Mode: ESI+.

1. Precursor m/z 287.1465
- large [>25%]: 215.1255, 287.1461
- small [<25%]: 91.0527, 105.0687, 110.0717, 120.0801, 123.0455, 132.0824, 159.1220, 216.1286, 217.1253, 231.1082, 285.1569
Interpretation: Ion C12H24NaO6+, likely [M+Na]+ of C12H24O6; structure open. This scan alone may not settle the call. Retention time: 198 s.
Possible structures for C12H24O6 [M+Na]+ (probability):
  3-[2-[2-(2-propoxyethoxy)ethoxy]ethoxy]propanoic acid, CCCOCCOCCOCCOCCC(=O)O (21%)
  CC(O)COC(C)COC(C)COC(C)C(=O)O (in silico) (4%)
  none of these (75%)
Annotated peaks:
  m/z 287.1461 C12H24NaO6+ (precursor)
  m/z 215.1255 C9H20NaO4+ loss of C3H4O2

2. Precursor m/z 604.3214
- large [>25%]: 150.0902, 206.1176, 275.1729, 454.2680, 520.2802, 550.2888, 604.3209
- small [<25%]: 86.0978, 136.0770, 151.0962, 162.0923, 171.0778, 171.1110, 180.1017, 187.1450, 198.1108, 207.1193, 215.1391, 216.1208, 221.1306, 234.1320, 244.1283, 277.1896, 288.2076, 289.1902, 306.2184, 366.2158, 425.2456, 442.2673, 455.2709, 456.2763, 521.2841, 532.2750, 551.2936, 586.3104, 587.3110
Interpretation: Neutral losses: H2O to 586.3104, 3 H2O to 550.2888. No formula scored well. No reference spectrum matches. Retention time: 186 s.

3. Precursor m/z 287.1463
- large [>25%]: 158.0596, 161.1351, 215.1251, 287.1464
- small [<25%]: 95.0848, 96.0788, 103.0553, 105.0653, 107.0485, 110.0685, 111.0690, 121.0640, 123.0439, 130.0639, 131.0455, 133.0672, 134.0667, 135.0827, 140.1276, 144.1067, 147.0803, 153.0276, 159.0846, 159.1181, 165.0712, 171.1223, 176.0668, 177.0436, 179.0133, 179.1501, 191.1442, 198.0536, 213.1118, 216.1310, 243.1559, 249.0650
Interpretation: Ion formula probably C12H24NaO6+. This scan alone may not settle the call. Retention time: 196 s.

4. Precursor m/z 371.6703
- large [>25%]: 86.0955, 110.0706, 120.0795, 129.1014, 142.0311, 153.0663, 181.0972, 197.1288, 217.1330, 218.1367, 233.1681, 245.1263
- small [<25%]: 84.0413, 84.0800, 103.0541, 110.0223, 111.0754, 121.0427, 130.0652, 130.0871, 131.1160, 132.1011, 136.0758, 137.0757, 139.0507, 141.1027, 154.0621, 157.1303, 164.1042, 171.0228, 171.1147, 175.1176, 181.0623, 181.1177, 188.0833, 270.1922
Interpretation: Small ions: 141.1027 C7H13N2O+, 136.0758 C8H10NO+, 130.0652 C9H8N+, 110.0706 C5H8N3+, 103.0541 C8H7+, 86.0955 C5H12N+, 84.0800 C5H10N+. Commonly read as 110.0706 (histidine immonium), 86.0955 (leucine or isoleucine immonium), though other structures fit. No formula scored well. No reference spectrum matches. Retention time: 192 s.

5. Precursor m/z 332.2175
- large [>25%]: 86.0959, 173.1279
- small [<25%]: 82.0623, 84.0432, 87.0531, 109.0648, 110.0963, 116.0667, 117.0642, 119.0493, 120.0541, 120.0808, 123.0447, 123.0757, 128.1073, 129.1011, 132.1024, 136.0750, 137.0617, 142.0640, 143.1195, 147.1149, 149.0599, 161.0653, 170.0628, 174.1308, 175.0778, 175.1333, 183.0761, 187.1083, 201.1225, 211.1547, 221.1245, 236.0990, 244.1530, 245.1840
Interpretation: Ion C15H30N3O5+, likely [M+H]+ of C15H29N3O5; structure open. Retention time: 184 s.
Possible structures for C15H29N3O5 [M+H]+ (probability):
  Ser-Leu-Leu, CC(C)CC(NC(=O)C(CC(C)C)NC(=O)C(N)CO)C(=O)O (21%)
  Ser-Ile-Ile, CCC(C)C(NC(=O)C(NC(=O)C(N)CO)C(C)CC)C(=O)O (16%)
  Ser-Ile-Leu, CCC(C)C(NC(=O)C(N)CO)C(=O)NC(CC(C)C)C(=O)O (10%)
  Thr-Val-Ile, CCC(C)C(NC(=O)C(NC(=O)C(N)C(C)O)C(C)C)C(=O)O (8%)
  Ser-Leu-Ile, CCC(C)C(NC(=O)C(CC(C)C)NC(=O)C(N)CO)C(=O)O (8%)
  none of these (37%)
Annotated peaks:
  m/z 245.1840 C12H25N2O3+ loss of C3H5NO2
  m/z 244.1530 C12H22NO4+ loss of C3H8N2O
  m/z 201.1225 C9H17N2O3+ loss of C6H13NO2
  m/z 173.1279 C8H17N2O2+ loss of C7H13NO3
  m/z 149.0599 C9H9O2+ loss of C6H21N3O3
  m/z 142.0640 C10H8N+ loss of C5H22N2O5
  m/z 136.0750 C8H10NO+ loss of C7H20N2O4
  m/z 132.1024 C6H14NO2+
  m/z 129.1011 C6H13N2O+
  m/z 128.1073 C7H14NO+
  m/z 123.0757 C3H11N2O3+
  m/z 120.0808 C8H10N+
  m/z 119.0493 C8H7O+
  m/z 110.0963 C7H12N+
  m/z 109.0648 C7H9O+
  m/z 86.0959 C5H12N+
  m/z 84.0432 C4H6NO+

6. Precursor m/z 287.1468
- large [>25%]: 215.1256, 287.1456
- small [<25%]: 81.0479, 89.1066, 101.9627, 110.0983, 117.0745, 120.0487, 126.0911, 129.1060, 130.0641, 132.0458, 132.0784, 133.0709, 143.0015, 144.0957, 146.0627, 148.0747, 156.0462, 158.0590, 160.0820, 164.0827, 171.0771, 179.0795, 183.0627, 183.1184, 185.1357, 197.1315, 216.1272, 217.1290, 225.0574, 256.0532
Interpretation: Ion formula probably C12H24NaO6+. This scan alone may not settle the call. Retention time: 200 s.
Annotated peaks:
  m/z 287.1456 C12H24NaO6+ (precursor)
  m/z 215.1256 C9H20NaO4+ loss of C3H4O2

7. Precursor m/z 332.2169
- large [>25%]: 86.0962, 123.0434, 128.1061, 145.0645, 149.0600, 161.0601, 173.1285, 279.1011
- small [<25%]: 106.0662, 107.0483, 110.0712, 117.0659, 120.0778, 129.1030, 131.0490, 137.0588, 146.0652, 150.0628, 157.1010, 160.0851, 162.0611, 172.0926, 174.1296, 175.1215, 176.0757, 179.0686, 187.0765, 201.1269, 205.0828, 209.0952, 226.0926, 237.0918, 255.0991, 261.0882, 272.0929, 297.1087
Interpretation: Ion formula probably C15H30N3O5+. This scan alone may not settle the call. Retention time: 178 s.
Possible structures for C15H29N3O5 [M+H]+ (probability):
  Ser-Leu-Leu, CC(C)CC(NC(=O)C(CC(C)C)NC(=O)C(N)CO)C(=O)O (13%)
  Ser-Ile-Ile, CCC(C)C(NC(=O)C(NC(=O)C(N)CO)C(C)CC)C(=O)O (10%)
  Ser-Ile-Leu, CCC(C)C(NC(=O)C(N)CO)C(=O)NC(CC(C)C)C(=O)O (6%)
  Thr-Val-Ile, CCC(C)C(NC(=O)C(NC(=O)C(N)C(C)O)C(C)C)C(=O)O (5%)
  Ser-Leu-Ile, CCC(C)C(NC(=O)C(CC(C)C)NC(=O)C(N)CO)C(=O)O (5%)
  none of these (61%)
Annotated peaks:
  m/z 201.1269 C14H17O+ loss of CH13N3O4
  m/z 179.0686 C8H9N3O2+•
  m/z 175.1215 C11H15N2+ loss of C4H15NO5
  m/z 173.1285 C8H17N2O2+ loss of C7H13NO3
  m/z 161.0601 C10H9O2+ loss of C5H21N3O3
  m/z 157.1010 C12H13+ loss of C3H17N3O5
  m/z 149.0600 C9H9O2+ loss of C6H21N3O3
  m/z 145.0645 C10H9O+ loss of C5H21N3O4
  m/z 137.0588 C8H9O2+ loss of C7H21N3O3
  m/z 131.0490 C9H7O+
  m/z 128.1061 C7H14NO+
  m/z 123.0434 C7H7O2+
  m/z 117.0659 C4H9N2O2+
  m/z 110.0712 C5H8N3+
  m/z 107.0483 C7H7O+
  m/z 86.0962 C5H12N+

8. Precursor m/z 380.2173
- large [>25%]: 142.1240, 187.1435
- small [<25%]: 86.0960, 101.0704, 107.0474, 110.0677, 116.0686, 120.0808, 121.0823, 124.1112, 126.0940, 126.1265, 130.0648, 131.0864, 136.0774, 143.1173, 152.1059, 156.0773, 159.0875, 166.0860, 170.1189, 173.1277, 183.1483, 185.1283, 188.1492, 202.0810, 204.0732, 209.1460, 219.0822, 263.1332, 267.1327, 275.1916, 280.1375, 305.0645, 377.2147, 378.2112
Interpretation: Ion C19H30N3O5+, likely [M+H]+ of C19H29N3O5; structure open. Retention time: 192 s.
Possible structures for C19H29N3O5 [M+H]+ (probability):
  Thr-Leu-Phe, CC(C)CC(NC(=O)C(N)C(C)O)C(=O)NC(Cc1ccccc1)C(=O)O (14%)
  Thr-Ile-Phe, CCC(C)C(NC(=O)C(N)C(C)O)C(=O)NC(Cc1ccccc1)C(=O)O (8%)
  Leu-Thr-Phe, CC(C)CC(N)C(=O)NC(C(=O)NC(Cc1ccccc1)C(=O)O)C(C)O (7%)
  none of these (71%)
Annotated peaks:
  m/z 267.1327 C13H19N2O4+ loss of C6H11NO
  m/z 202.0810 C7H12N3O4+ loss of C12H18O
  m/z 187.1435 C9H19N2O2+ loss of C10H11NO3
  m/z 185.1283 C9H17N2O2+ loss of C10H13NO3
  m/z 183.1483 C10H19N2O+ loss of C9H11NO4
  m/z 173.1277 C8H17N2O2+
  m/z 166.0860 C9H12NO2+
  m/z 152.1059 C9H14NO+
  m/z 143.1173 C7H15N2O+
  m/z 130.0648 C9H8N+
  m/z 126.1265 C8H16N+
  m/z 124.1112 C8H14N+
  m/z 120.0808 C8H10N+
  m/z 101.0704 C4H9N2O+
  m/z 86.0960 C5H12N+

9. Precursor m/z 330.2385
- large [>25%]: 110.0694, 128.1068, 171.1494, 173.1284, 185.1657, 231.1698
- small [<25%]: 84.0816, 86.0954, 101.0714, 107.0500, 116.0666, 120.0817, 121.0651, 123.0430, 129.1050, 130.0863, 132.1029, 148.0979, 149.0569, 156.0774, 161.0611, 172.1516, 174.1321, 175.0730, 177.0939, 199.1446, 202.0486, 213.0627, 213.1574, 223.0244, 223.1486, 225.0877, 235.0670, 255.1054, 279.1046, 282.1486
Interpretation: Ion formula probably C16H32N3O4+. Retention time: 172 s.
Possible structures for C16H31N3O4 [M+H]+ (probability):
  Val-Val-Ile, CCC(C)C(NC(=O)C(NC(=O)C(N)C(C)C)C(C)C)C(=O)O (14%)
  none of these (86%)
Annotated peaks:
  m/z 231.1698 C11H23N2O3+ loss of C5H9NO
  m/z 173.1284 C8H17N2O2+ loss of C8H15NO2
  m/z 171.1494 C9H19N2O+ loss of C7H13NO3
  m/z 130.0863 C6H12NO2+
  m/z 128.1068 C7H14NO+
  m/z 123.0430 C7H7O2+
  m/z 121.0651 C8H9O+
  m/z 101.0714 C4H9N2O+
  m/z 86.0954 C5H12N+

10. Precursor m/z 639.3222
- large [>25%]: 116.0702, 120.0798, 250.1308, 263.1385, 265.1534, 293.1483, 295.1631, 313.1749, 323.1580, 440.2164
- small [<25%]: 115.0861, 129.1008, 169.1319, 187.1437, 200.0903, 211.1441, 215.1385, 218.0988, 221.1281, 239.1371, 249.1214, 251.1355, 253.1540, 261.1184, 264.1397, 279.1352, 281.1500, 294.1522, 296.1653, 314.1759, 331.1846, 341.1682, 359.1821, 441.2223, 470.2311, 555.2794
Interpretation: Ion formula probably C30H47N4O11+. Retention time: 193 s.
Possible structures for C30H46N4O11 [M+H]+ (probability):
  CC(C)CC(NC(=O)C(NCC(=O)C(O)C(O)C(O)CO)C(C)O)C(=O)NC(Cc1ccccc1)C(=O)N1CCCC1C(=O)O (in silico) (11%)
  CCC(C)C(NC(=O)C(NCC(=O)C(O)C(O)C(O)CO)C(C)O)C(=O)NC(Cc1ccccc1)C(=O)N1CCCC1C(=O)O (in silico) (6%)
  none of these (83%)
Annotated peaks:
  m/z 470.2311 C18H36N3O11+ loss of C12H11N
  m/z 341.1682 C16H25N2O6+
  m/z 331.1846 C15H27N2O6+
  m/z 323.1580 C16H23N2O5+
  m/z 313.1749 C15H25N2O5+
  m/z 295.1631 C15H23N2O4+
  m/z 293.1483 C15H21N2O4+
  m/z 281.1500 C14H21N2O4+
  m/z 279.1352 C17H17N3O+•
  m/z 265.1534 C14H21N2O3+
  m/z 263.1385 C14H19N2O3+
  m/z 261.1184 C9H17N4O5+
  m/z 253.1540 C13H21N2O3+
  m/z 250.1308 C13H18N2O3+•
  m/z 249.1214 C13H17N2O3+
  m/z 239.1371 C12H19N2O3+
  m/z 221.1281 C12H17N2O2+
  m/z 215.1385 C10H19N2O3+
  m/z 211.1441 C11H19N2O2+
  m/z 200.0903 C9H14NO4+
  m/z 187.1437 C9H19N2O2+
  m/z 120.0798 C8H10N+
  m/z 116.0702 C5H10NO2+
  m/z 115.0861 C5H11N2O+

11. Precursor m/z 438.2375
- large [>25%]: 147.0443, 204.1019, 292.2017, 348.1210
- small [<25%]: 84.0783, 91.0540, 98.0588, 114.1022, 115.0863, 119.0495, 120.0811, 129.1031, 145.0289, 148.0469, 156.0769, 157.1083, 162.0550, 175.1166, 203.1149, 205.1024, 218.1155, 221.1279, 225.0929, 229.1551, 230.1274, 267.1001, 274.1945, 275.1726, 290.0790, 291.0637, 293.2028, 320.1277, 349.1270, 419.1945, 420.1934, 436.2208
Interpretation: Ion formula probably C25H32N3O4+. Retention time: 203 s.
Possible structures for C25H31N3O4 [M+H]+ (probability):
  Dicoumaroyl Spermidine, O=C(C=Cc1ccc(O)cc1)NCCCCNCCCNC(=O)C=Cc1ccc(O)cc1 (33%)
  O=C1CC(c2ccc(O)cc2)NCCCN(C(=O)C=Cc2ccc(O)cc2)CCCCN1 (8%)
  none of these (59%)
Annotated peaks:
  m/z 320.1277 C20H18NO3+ loss of C5H14N2O
  m/z 292.2017 C16H26N3O2+ loss of C9H6O2
  m/z 267.1001 C17H15O3+ loss of C8H17N3O
  m/z 230.1274 C13H16N3O+
  m/z 229.1551 C11H21N2O3+
  m/z 221.1279 C12H17N2O2+
  m/z 204.1019 C12H14NO2+
  m/z 162.0550 C9H8NO2+
  m/z 156.0769 C6H10N3O2+
  m/z 147.0443 C9H7O2+
  m/z 145.0289 C9H5O2+
  m/z 120.0811 C8H10N+
  m/z 119.0495 C8H7O+
  m/z 115.0863 C5H11N2O+
  m/z 114.1022 C5H12N3+
  m/z 98.0588 C5H8NO+
  m/z 91.0540 C7H7+

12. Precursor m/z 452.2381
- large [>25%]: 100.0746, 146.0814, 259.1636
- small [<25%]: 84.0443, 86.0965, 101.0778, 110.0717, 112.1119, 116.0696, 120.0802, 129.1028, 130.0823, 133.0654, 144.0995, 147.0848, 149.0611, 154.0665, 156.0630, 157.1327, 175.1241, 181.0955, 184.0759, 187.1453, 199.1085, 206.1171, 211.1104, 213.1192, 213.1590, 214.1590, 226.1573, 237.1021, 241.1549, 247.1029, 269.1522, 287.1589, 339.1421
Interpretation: Ion formula probably C22H34N3O7+. Retention time: 199 s.
Annotated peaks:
  m/z 339.1421 C17H23O7+ loss of C5H11N3
  m/z 287.1589 C13H23N2O5+ loss of C9H11NO2
  m/z 269.1522 C18H21O2+ loss of C4H13N3O5
  m/z 259.1636 C12H23N2O4+ loss of C10H11NO3
  m/z 241.1549 C12H21N2O3+
  m/z 237.1021 C15H13N2O+
  m/z 226.1573 C16H20N+
  m/z 214.1590 C15H20N+
  m/z 213.1590 C11H21N2O2+
  m/z 211.1104 C15H15O+
  m/z 206.1171 C12H16NO2+
  m/z 184.0759 C12H10NO+
  m/z 157.1327 C8H17N2O+
  m/z 146.0814 C6H12NO3+
  m/z 129.1028 C6H13N2O+
  m/z 120.0802 C8H10N+
  m/z 116.0696 C5H10NO2+
  m/z 112.1119 C7H14N+
  m/z 110.0717 C5H8N3+
  m/z 100.0746 C5H10NO+
  m/z 86.0965 C5H12N+
  m/z 84.0443 C4H6NO+

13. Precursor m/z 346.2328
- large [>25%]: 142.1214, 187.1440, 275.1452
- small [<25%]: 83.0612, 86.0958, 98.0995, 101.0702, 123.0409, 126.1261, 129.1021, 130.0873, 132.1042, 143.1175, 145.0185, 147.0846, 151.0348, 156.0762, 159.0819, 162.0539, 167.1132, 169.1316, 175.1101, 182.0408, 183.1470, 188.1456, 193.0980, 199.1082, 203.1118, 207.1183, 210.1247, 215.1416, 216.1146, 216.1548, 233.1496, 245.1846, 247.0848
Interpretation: Ion formula probably C16H32N3O5+. Retention time: 183 s.
Possible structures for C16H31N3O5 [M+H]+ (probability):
  Thr-Ile-Ile, CCC(C)C(NC(=O)C(NC(=O)C(N)C(C)O)C(C)CC)C(=O)O (22%)
  Thr-Leu-Ile, CCC(C)C(NC(=O)C(CC(C)C)NC(=O)C(N)C(C)O)C(=O)O (10%)
  Thr-Leu-Leu, CC(C)CC(NC(=O)C(CC(C)C)NC(=O)C(N)C(C)O)C(=O)O (8%)
  Thr-Ile-Leu, CCC(C)C(NC(=O)C(N)C(C)O)C(=O)NC(CC(C)C)C(=O)O (7%)
  none of these (53%)
Annotated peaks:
  m/z 245.1846 C12H25N2O3+ loss of C4H7NO2
  m/z 233.1496 C10H21N2O4+ loss of C6H11NO
  m/z 215.1416 C15H19O+ loss of CH13N3O4
  m/z 199.1082 C9H15N2O3+ loss of C7H17NO2
  m/z 187.1440 C9H19N2O2+ loss of C7H13NO3
  m/z 162.0539 C9H8NO2+ loss of C7H24N2O3
  m/z 156.0762 C6H10N3O2+ loss of C10H22O3
  m/z 151.0348 C3H7N2O5+ loss of C13H25N
  m/z 143.1175 C7H15N2O+
  m/z 142.1214 C8H16NO+
  m/z 129.1021 C6H13N2O+
  m/z 101.0702 C4H9N2O+
  m/z 86.0958 C5H12N+

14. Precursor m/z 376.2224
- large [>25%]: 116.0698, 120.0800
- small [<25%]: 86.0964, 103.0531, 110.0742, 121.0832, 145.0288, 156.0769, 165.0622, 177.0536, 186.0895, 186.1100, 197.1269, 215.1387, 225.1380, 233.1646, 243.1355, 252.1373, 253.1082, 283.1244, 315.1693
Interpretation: Ion C20H30N3O4+, likely [M+H]+ of C20H29N3O4; structure open. This scan alone may not settle the call. Retention time: 188 s.
Possible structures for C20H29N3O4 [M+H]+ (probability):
  Leu-Phe-Pro, CC(C)CC(N)C(=O)NC(Cc1ccccc1)C(=O)N1CCCC1C(=O)O (11%)
  Ile-Phe-Pro, CCC(C)C(N)C(=O)NC(Cc1ccccc1)C(=O)N1CCCC1C(=O)O (6%)
  Phe-Leu-Pro, CC(C)CC(NC(=O)C(N)Cc1ccccc1)C(=O)N1CCCC1C(=O)O (4%)
  Phe-Ile-Pro, CCC(C)C(NC(=O)C(N)Cc1ccccc1)C(=O)N1CCCC1C(=O)O (3%)
  none of these (76%)
Annotated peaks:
  m/z 252.1373 C17H18NO+ loss of C3H12N2O3
  m/z 233.1646 C14H21N2O+ loss of C6H9NO3
  m/z 197.1269 C10H17N2O2+ loss of C10H13NO2
  m/z 177.0536 C10H9O3+ loss of C10H21N3O
  m/z 120.0800 C8H10N+
  m/z 116.0698 C5H10NO2+
  m/z 103.0531 C8H7+
  m/z 86.0964 C5H12N+

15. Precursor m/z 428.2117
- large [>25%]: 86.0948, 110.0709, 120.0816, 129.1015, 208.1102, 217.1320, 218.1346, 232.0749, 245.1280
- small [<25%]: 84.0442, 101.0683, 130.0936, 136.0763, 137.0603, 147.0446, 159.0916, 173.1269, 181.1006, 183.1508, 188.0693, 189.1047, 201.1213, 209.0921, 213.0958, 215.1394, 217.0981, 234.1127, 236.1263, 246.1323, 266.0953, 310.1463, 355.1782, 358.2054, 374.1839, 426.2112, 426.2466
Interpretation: Small ions: 159.0916 C10H11N2+, 110.0709 C5H8N3+, 84.0442 C4H6NO+. Commonly read as 159.0916 (tryptophan immonium), 110.0709 (histidine immonium), though other structures fit. No formula scored well. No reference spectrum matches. Retention time: 204 s.

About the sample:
Source: Mus musculus
Mass spectrometer: maXis
Material: feces
Treatment stage: Treatment
Method: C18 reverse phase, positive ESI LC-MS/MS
Treatment: GOS in drinking water
Time: day of treatment: d7
Tags: Metabolomics
